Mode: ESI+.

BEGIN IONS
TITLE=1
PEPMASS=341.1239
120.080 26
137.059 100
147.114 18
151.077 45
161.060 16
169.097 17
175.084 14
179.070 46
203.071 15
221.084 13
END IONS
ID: Precursor loses C6H12O6 to 161.060. Small ions: 120.080 C8H10N+. Possible markers: 120.080 (phenylalanine immonium). It comes off at 2.8 min.

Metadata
Organism: Acinonyx jubatus
Acquired on: maXis
Health: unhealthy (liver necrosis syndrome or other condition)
Material: feces
Treatment: Special Beef diet
Study: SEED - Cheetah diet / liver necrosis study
